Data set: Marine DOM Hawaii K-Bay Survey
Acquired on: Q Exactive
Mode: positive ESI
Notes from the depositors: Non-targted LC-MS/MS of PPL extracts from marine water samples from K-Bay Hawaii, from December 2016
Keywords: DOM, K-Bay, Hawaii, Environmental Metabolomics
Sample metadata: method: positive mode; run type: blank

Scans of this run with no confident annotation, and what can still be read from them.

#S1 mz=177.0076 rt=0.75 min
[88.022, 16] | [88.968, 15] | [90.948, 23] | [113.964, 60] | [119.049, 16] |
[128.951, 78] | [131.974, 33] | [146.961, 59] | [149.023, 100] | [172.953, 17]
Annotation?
Reads as inorganic or metal-containing ion. Confidence 0.80.

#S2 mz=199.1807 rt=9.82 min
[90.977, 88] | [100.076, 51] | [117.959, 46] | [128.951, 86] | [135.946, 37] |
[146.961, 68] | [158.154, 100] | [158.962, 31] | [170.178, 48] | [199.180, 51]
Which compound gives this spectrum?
Tentative composition C11H23N2O+. Another ion of the same compound would help confirm this. Some main peaks are unassigned, so the spectrum may be mixed.

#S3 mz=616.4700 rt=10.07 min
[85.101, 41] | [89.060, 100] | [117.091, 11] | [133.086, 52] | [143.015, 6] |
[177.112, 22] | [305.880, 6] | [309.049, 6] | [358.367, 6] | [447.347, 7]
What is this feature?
Unassigned.

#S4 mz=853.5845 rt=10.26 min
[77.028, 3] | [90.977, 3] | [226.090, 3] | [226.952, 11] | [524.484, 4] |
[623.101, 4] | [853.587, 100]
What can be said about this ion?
The ion is C42H86NaO15+. Another ion of the same compound would help confirm this.

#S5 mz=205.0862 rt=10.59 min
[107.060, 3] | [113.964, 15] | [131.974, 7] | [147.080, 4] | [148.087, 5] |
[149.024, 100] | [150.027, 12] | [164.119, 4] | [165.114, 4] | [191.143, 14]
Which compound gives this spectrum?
Tentative composition C12H13O3+. Confidence 0.89.
Annotated peaks: 149.024 = C8H5O3+ (loss of C4H8) | 147.080 = C10H11O+ (loss of C2H2O2)

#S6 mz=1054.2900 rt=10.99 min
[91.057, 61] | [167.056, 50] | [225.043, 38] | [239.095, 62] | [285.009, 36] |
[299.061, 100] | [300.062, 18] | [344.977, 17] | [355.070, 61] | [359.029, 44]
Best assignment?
Reads as siloxane background ion. Confidence 0.95.

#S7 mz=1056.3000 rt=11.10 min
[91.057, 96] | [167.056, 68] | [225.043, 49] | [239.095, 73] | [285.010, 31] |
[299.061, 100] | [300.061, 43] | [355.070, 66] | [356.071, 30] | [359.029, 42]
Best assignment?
Reads as siloxane background ion. Confidence 0.95.

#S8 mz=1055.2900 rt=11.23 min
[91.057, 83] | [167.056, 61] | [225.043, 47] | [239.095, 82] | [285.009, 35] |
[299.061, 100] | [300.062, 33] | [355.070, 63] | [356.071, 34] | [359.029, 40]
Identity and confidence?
Reads as siloxane background ion. Confidence 0.95.

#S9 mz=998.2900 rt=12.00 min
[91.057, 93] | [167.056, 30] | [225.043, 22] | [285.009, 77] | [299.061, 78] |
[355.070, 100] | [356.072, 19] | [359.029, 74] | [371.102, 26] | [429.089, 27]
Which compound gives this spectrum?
Reads as siloxane background ion. Confidence 0.95.

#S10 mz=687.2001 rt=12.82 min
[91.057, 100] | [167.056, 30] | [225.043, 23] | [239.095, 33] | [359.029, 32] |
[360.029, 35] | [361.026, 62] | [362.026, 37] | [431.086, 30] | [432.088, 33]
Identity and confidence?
Not annotated.

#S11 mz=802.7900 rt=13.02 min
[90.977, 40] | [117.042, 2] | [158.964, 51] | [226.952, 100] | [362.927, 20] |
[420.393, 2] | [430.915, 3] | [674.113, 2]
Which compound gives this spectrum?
Likely salt cluster ion: C9H13O20Cl2Na11K+. Confidence 0.68.

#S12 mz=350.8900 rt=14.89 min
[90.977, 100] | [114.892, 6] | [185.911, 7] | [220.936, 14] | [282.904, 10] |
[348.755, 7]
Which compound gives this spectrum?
Reads as inorganic or metal-containing ion. Confidence 0.80.
